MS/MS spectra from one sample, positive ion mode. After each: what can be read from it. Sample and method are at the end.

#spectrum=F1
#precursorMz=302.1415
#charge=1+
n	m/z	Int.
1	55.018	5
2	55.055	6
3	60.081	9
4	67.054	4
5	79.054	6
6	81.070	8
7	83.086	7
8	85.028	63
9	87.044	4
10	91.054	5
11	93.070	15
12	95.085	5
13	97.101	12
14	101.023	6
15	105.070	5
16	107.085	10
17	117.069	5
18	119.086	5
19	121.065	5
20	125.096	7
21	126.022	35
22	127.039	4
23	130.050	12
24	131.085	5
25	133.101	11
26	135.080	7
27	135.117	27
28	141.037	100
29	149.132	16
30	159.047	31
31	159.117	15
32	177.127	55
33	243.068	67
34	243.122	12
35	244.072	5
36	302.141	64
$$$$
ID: Mass differences fit C3H9N to 243.068. Fragments: 243.068 C11H15O4S+, 177.127 C12H17O+, 159.047 C7H11O2S+, 141.037 C7H9OS+, 126.022 C2H8NO3S+, 85.028 C4H5O2+. Tentative composition C14H24NO4S+. RT 2.8 min.

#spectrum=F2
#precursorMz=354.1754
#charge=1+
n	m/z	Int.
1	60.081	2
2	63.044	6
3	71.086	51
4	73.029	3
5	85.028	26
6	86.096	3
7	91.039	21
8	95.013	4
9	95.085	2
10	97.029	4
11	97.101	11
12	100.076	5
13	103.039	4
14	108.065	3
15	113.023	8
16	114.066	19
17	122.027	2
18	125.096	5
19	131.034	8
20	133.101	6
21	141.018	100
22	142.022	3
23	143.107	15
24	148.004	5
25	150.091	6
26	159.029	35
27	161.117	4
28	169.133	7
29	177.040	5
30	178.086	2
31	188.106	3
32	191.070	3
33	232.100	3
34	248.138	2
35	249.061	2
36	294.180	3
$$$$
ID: Likely formula C14H24O9 ([M+NH4]+, ion C14H28NO9+). RT 2.7 min.

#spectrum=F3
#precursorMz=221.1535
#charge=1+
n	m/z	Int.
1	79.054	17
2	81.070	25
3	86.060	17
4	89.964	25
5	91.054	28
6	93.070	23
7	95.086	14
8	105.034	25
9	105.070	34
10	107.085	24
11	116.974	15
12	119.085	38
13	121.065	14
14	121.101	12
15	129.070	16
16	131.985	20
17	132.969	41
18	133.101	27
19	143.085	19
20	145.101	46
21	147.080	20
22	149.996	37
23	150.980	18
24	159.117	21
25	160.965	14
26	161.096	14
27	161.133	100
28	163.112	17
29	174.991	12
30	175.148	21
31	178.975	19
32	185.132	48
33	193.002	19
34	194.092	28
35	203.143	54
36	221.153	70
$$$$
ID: Mass differences fit H2O to 203.143, 2 H2O to 185.132, CH2O2 to 175.148, C2H4O2 to 161.133. Fragments with one fitting formula: 161.133 C12H17+, 145.101 C11H13+, 119.085 C9H11+, 105.070 C8H9+, 91.054 C7H7+. Commonly read as 91.054 (benzyl or tropylium), though other structures fit. RT 2.8 min.

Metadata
Organism or sample type: Homo sapiens
Mass spectrometer: Q Exactive
Clinical group: no diabetes, overweight
Method: C18 RP-UHPLC, positive mode, Q Exactive
Material: urine
Title: IIN - Seed Urine Data
